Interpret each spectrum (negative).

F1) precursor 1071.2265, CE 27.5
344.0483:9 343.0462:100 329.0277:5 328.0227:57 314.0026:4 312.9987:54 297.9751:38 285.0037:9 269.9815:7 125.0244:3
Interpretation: Tentative composition C48H47O28-. Confidence 0.84.
Peak assignments: 343.0462 C17H11O8-

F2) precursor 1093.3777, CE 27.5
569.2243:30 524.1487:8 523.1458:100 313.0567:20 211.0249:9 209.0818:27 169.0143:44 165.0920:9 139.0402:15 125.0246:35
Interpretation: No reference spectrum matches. Formula: undetermined. Small ions: 139.0402 C7H7O3-, 125.0246 C6H5O3-.

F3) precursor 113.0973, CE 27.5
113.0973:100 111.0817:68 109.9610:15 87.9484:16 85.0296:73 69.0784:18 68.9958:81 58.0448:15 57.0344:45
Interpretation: Likely formula C7H14O ([M-H]-, ion C7H13O-).

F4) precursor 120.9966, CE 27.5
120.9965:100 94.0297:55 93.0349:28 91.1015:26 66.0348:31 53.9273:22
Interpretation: Tentative composition C3H5O3S-.

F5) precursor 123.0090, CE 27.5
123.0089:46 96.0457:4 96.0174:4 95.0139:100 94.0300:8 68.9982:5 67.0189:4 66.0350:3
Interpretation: Likely formula C6H4O3 ([M-H]-, ion C6H3O3-). Confidence 0.86.
Peak assignments: 123.0089 precursor; 95.0139 C5H3O2- loss of CO; 68.9982 C3HO2- loss of C3H2O
Chance of each structure for C6H4O3 [M-H]-: O=C1C=CC(O)=CC1=O (in silico), p=0.13; 3-Hydroxy-o-benzochinon, O=C1C=CC=C(O)C1=O, p=0.03; other, p=0.84

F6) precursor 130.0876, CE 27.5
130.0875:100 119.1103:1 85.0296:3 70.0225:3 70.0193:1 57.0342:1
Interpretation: Likely formula C6H13NO2 ([M-H]-, ion C6H12NO2-).

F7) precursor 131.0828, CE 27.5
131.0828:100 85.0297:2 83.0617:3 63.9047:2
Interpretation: Likely formula C5H12N2O2 ([M-H]-, ion C5H11N2O2-). Confidence 0.84.
Peak assignments: 131.0828 precursor; 85.0297 C4H5O2- loss of CH6N2; 83.0617 C4H7N2- loss of CH4O2
Chance of each structure for C5H12N2O2 [M-H]-: Ornithine, NCCCC(N)C(=O)O, p=0.15; other, p=0.85

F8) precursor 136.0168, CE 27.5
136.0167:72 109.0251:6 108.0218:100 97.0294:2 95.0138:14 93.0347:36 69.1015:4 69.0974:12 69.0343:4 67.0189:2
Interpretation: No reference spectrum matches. Formula: undetermined. Neutral losses: CO to 108.0218. Small ions: 95.0138 C5H3O2-.

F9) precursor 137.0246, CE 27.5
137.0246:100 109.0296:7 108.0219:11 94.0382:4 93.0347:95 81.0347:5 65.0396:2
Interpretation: Tentative composition C7H5O3-. This spectrum alone may not be enough to confirm it. Confidence 0.84.
Peak assignments: 137.0246 precursor; 109.0296 C6H5O2- loss of CO; 108.0219 C6H4O2-•; 93.0347 C6H5O- loss of CO2; 81.0347 C5H5O- loss of C2O2
Chance of each structure for C7H6O3 [M-H]-: Salicylic acid, O=C(O)c1ccccc1O, p=0.30; 4-Hydroxybenzoic acid, O=C(O)c1ccc(O)cc1, p=0.05; 3,4-Dihydroxybenzaldehyde, O=Cc1ccc(O)c(O)c1, p=0.03; other, p=0.62

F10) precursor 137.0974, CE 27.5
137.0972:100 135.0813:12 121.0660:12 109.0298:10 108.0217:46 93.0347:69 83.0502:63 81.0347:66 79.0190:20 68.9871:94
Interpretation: Likely formula C9H14O ([M-H]-, ion C9H13O-). Confidence 0.76.
Peak assignments: 137.0972 precursor; 121.0660 C8H9O- loss of CH4; 93.0347 C6H5O- loss of C3H8; 83.0502 C5H7O- loss of C4H6; 81.0347 C5H5O- loss of C4H8; 79.0190 C5H3O- loss of C4H10

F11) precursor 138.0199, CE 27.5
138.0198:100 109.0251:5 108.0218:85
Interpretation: Likely formula C6H5NO3 ([M-H]-, ion C6H4NO3-).

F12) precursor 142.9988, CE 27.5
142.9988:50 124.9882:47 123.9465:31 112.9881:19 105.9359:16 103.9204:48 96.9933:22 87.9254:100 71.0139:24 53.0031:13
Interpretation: Composition C5H3O5-; not identified further. Some main peaks are unassigned, so the spectrum may be mixed.

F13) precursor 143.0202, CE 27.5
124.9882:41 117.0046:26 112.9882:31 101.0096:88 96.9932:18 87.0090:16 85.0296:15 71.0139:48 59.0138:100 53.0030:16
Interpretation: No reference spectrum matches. Formula: undetermined. Neutral losses: C2H2O to 101.0096.

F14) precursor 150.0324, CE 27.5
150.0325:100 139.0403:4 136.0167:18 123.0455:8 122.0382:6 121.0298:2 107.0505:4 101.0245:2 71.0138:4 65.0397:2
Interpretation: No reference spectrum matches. Formula: undetermined. Neutral losses: CO to 122.0382. Small ions: 71.0138 C3H3O2-.

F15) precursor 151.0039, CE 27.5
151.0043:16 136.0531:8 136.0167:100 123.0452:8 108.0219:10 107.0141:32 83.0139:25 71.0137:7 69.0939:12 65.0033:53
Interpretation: Likely formula C7H4O4 ([M-H]-, ion C7H3O4-).

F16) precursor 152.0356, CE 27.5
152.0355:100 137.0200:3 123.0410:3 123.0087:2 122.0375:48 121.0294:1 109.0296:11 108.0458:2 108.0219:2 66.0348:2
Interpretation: Composition C7H6NO3-; not identified further.

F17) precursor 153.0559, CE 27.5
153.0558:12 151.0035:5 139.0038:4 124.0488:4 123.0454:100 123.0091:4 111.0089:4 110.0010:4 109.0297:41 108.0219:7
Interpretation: [M-H]- of C8H10O3; best candidate, uncertain: Hydroxytyrosol, OCCc1ccc(O)c(O)c1. Class: Phenols. Confidence 0.66.
Peak assignments: 153.0558 precursor; 123.0454 C7H7O2- loss of CH2O; 109.0297 C6H5O2- loss of C2H4O
Chance of each structure for C8H10O3 [M-H]-: Hydroxytyrosol, OCCc1ccc(O)c(O)c1, p=0.66; 5-hydroxy-2-oxabicyclo[3.3.1]non-7-en-6-one, O=C1C=CC2CC1(O)CCO2, p=0.06; 4-hydroxy-4-(2-hydroxyethyl)cyclohexa-2,5-dien-1-one, O=C1C=CC(O)(CCO)C=C1, p=0.04; other, p=0.24

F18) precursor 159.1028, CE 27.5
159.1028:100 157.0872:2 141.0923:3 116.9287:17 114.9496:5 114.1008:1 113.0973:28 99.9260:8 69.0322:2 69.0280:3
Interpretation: Composition C8H15O3-; not identified further.

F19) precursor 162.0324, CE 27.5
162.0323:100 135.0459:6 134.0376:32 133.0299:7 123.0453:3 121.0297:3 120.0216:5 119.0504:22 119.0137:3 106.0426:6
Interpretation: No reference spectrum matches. Formula: undetermined. Neutral losses: CO to 134.0376, C2H2O to 120.0216.

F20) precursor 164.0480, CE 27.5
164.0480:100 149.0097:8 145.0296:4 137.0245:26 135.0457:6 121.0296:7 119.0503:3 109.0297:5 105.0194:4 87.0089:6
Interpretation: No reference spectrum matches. Formula: undetermined. Small ions: 109.0297 C6H5O2-.

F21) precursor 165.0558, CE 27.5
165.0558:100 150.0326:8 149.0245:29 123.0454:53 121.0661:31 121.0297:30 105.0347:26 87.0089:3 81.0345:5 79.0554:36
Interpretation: Tentative composition C9H9O3-. This spectrum alone may not be enough to confirm it. Confidence 0.84.
Peak assignments: 165.0558 precursor; 150.0326 C8H6O3-•; 149.0245 C8H5O3- loss of CH4; 123.0454 C7H7O2- loss of C2H2O; 121.0661 C8H9O- loss of CO2; 121.0297 C7H5O2- loss of C2H4O; 105.0347 C7H5O- loss of C2H4O2; 87.0089 C3H3O3- loss of C6H6; 81.0345 C5H5O- loss of C4H4O2; 79.0554 C6H7- loss of C3H2O3

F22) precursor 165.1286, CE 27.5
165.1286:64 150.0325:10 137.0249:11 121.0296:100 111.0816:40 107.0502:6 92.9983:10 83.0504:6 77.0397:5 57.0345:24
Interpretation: Likely formula C11H18O ([M-H]-, ion C11H17O-).

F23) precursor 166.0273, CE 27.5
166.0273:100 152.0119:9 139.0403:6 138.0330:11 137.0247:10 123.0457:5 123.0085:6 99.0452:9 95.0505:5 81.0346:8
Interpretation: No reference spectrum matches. Formula: undetermined. Neutral losses: CO to 138.0330. Small ions: 99.0452 C5H7O2-.

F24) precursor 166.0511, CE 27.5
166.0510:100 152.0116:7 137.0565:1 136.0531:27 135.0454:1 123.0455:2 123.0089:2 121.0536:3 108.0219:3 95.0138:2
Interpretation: Likely formula C8H9NO3 ([M-H]-, ion C8H8NO3-).

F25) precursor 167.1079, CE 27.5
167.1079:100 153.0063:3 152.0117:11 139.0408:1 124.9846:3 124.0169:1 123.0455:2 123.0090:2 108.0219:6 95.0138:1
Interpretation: Tentative composition C10H15O2-.

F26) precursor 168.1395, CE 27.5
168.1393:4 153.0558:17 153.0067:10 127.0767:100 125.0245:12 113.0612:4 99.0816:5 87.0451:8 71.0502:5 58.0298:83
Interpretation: Tentative composition C10H18NO-. Some main peaks are unassigned, so the spectrum may be mixed.

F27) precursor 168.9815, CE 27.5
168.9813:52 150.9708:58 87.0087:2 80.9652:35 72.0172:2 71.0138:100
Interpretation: Likely 3-sulfolactic acid, O=C(O)C(O)CS(=O)(=O)O (C3H6O6S, [M-H]-). Confidence 0.77.
Peak assignments: 168.9813 precursor; 150.9708 C3H3O5S- loss of H2O; 80.9652 HO3S- loss of C3H4O3; 71.0138 C3H3O2- loss of H2O4S
Chance of each structure for C3H6O6S [M-H]-: 3-sulfolactic acid, O=C(O)C(O)CS(=O)(=O)O, p=0.77; other, p=0.23

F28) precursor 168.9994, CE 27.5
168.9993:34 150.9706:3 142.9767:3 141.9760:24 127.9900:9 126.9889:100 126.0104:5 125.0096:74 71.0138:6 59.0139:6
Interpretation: Probably not a sample metabolite as such: magnesium adduct ion, MgC5H5O5-. Confidence 0.58.

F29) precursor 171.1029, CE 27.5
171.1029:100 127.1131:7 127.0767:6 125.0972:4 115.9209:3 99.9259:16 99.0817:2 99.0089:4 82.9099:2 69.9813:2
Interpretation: Composition C9H15O3-; not identified further. Confidence 1.00.
Peak assignments: 171.1029 precursor; 127.1131 C8H15O- loss of CO2; 127.0767 C7H11O2- loss of C2H4O; 125.0972 C8H13O- loss of CH2O2; 99.0817 C6H11O- loss of C3H4O2; 99.0089 C4H3O3- loss of C5H12

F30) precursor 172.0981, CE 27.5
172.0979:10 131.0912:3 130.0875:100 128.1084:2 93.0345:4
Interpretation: [M-H]- of C8H15NO3; a weak lead is N-acetyl-l-leucine, CC(=O)NC(CC(C)C)C(=O)O or something close to it. Class: Carboxylic acids and derivatives. Confidence 0.52.
Peak assignments: 172.0979 precursor; 130.0875 C6H12NO2- loss of C2H2O; 93.0345 C6H5O- loss of C2H9NO2
Chance of each structure for C8H15NO3 [M-H]-: N-acetyl-l-leucine, CC(=O)NC(CC(C)C)C(=O)O, p=0.52; N-Acetyl-allo-isoleucine, CCC(C)C(NC(C)=O)C(=O)O, p=0.19; other, p=0.29

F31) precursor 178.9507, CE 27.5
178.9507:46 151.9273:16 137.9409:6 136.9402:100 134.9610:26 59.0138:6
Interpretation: Likely inorganic or metal-containing ion. Confidence 0.80.

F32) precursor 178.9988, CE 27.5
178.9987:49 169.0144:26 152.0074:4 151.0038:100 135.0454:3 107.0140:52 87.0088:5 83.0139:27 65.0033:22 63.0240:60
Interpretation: Likely formula C8H4O5 ([M-H]-, ion C8H3O5-). Confidence 0.88.
Peak assignments: 178.9987 precursor; 65.0033 C4HO- loss of C4H2O4; 63.0240 C5H3- loss of C3O5
Chance of each structure for C8H4O5 [M-H]-: 4,6-dihydroxy-1-benzofuran-2,3-dione, O=C1Oc2cc(O)cc(O)c2C1=O, p=0.44; 5-hydroxy-1,4-benzodioxine-2,3-dione, O=c1oc2cccc(O)c2oc1=O, p=0.03; O=c1oc2ccc(O)cc2oc1=O (in silico), p=0.03; other, p=0.50

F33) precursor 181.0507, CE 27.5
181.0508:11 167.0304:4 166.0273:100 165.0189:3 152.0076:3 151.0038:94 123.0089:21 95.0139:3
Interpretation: [M-H]- of C9H10O4; best candidate, uncertain: Syringaldehyde, COc1cc(C=O)cc(OC)c1O. Confidence 0.59.
Peak assignments: 181.0508 precursor; 166.0273 C8H6O4-•
Chance of each structure for C9H10O4 [M-H]-: Syringaldehyde, COc1cc(C=O)cc(OC)c1O, p=0.59; 3,4-Dimethoxy-5-hydroxybenzaldehyde, COc1cc(C=O)cc(O)c1OC, p=0.04; other, p=0.37

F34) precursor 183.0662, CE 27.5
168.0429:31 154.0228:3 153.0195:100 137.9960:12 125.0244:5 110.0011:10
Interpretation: [M-H]- of C9H12O4; a weak lead is 3,4,5-Trimethoxyphenol, COc1cc(O)cc(OC)c1OC or something close to it. Confidence 0.55.
Peak assignments: 168.0429 C8H8O4-•; 153.0195 C7H5O4- loss of C2H6; 125.0244 C6H5O3- loss of C3H6O
Chance of each structure for C9H12O4 [M-H]-: 3,4,5-Trimethoxyphenol, COc1cc(O)cc(OC)c1OC, p=0.48; 2,3,4-trimethoxyphenol, COc1ccc(O)c(OC)c1OC, p=0.03; other, p=0.49

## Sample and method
Study organism: Callistemon rigidus
Mass spectrometer: Q Exactive
Title: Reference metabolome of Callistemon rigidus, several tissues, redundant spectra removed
